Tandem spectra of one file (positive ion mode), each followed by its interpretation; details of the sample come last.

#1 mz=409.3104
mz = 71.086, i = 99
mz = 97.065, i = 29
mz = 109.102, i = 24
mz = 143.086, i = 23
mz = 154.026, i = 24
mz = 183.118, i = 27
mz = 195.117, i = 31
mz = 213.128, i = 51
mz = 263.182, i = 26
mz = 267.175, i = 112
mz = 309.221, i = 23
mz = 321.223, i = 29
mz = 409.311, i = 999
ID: Low-mass fragments fit 143.086 C11H11+, 97.065 C6H9O+. Eluted at 321 s.

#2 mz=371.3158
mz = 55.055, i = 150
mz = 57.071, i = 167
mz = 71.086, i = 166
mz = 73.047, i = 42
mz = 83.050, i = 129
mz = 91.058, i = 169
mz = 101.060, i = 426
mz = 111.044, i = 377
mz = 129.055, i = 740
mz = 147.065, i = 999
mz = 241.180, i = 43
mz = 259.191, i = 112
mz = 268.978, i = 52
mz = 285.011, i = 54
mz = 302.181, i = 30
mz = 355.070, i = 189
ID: Low-mass fragments fit 147.065 C6H11O4+, 129.055 C6H9O3+, 111.044 C6H7O2+, 101.060 C5H9O2+. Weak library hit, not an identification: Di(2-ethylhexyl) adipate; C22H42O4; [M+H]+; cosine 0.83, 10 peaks. Eluted at 322 s.

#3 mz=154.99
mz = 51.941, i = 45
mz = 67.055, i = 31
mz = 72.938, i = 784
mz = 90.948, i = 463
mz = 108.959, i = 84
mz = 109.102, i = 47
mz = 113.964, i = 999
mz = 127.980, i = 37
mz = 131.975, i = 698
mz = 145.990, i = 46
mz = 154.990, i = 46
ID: Likely inorganic or metal-containing ion. Estimated probability 0.80. Eluted at 323 s.

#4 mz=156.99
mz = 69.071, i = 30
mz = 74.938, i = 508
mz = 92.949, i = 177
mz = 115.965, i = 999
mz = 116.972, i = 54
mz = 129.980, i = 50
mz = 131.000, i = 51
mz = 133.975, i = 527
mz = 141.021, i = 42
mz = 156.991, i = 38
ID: Likely inorganic or metal-containing ion. Estimated probability 0.80. Eluted at 323 s.

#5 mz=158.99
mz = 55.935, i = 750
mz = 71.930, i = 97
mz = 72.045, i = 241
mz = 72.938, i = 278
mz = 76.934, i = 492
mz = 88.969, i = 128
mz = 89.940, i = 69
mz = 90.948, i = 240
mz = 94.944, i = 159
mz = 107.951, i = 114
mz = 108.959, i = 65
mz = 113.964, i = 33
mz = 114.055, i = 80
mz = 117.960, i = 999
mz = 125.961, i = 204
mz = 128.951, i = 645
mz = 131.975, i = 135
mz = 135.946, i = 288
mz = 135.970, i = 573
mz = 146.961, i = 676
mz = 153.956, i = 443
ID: Likely inorganic or metal-containing ion. Estimated probability 0.80. Eluted at 323 s.

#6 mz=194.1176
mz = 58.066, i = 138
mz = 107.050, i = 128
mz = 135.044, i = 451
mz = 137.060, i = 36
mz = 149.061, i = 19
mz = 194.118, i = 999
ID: Low-mass fragments fit 107.050 C7H7O+. Eluted at 321 s.

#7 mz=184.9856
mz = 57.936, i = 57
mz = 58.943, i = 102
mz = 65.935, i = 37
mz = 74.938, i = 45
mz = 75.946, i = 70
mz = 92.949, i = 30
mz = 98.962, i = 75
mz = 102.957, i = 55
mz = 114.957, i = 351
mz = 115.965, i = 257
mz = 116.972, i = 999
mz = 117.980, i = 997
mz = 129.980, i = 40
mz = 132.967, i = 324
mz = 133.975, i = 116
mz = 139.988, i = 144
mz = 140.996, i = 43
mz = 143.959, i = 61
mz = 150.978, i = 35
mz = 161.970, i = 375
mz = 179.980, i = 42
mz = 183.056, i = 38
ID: Likely inorganic or metal-containing ion. Estimated probability 0.80. Eluted at 323 s.

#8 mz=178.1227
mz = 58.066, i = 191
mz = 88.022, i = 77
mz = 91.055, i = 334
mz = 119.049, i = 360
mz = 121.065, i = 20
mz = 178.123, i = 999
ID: Low-mass fragments fit 121.065 C8H9O+, 91.055 C7H7+. Eluted at 322 s.

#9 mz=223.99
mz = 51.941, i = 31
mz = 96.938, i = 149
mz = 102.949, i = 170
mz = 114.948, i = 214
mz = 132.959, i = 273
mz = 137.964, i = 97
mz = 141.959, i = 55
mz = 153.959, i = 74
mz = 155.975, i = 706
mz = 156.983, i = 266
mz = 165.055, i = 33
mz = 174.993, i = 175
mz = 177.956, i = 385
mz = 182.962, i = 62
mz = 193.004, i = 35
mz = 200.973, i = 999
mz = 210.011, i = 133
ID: Likely inorganic or metal-containing ion. Estimated probability 0.80. Eluted at 321 s.

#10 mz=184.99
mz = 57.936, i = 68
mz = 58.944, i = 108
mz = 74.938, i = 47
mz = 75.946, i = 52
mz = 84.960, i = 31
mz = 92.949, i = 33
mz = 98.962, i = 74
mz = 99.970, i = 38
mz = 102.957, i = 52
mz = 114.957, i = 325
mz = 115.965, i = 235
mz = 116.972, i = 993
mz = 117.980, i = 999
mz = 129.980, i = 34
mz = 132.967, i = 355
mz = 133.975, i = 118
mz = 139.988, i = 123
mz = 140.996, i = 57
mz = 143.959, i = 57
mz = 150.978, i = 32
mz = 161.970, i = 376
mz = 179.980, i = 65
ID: Likely inorganic or metal-containing ion. Estimated probability 0.80. Eluted at 325 s.

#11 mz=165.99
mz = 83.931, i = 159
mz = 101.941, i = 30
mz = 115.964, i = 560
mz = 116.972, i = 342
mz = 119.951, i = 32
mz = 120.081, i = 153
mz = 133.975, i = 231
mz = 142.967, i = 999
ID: Likely inorganic or metal-containing ion. Estimated probability 0.80. Eluted at 324 s.

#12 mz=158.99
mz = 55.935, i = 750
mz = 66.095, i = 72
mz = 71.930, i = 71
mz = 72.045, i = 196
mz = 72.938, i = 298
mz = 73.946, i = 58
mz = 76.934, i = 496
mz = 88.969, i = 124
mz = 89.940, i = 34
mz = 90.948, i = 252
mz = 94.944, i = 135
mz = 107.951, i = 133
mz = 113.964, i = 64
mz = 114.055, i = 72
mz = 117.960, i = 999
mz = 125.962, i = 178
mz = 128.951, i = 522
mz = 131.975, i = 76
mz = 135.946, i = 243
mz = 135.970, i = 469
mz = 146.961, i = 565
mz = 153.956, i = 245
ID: Likely inorganic or metal-containing ion. Estimated probability 0.80. Eluted at 325 s.

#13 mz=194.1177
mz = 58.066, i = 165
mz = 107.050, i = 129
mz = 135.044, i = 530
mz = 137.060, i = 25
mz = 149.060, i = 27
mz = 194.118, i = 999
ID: Low-mass fragments fit 107.050 C7H7O+. Eluted at 323 s.

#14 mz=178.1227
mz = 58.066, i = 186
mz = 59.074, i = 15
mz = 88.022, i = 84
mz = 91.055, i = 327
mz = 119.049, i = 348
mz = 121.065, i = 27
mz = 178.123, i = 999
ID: Low-mass fragments fit 121.065 C8H9O+, 91.055 C7H7+. Eluted at 324 s.

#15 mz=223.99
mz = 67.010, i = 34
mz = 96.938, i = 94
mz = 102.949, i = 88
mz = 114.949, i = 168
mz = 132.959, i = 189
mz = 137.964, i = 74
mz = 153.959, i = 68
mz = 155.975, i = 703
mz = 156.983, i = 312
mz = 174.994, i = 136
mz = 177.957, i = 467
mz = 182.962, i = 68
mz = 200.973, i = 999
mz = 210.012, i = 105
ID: Likely inorganic or metal-containing ion. Estimated probability 0.80. Eluted at 323 s.

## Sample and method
Species: Epicoccum nigrum
MS platform: Q Exactive Plus
Preparation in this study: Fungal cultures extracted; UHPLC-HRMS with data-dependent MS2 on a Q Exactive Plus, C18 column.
Method: UHPLC-HRMS ddMS2 C18 Q Exactive Plus
Dataset: environmental fungi dataset 01
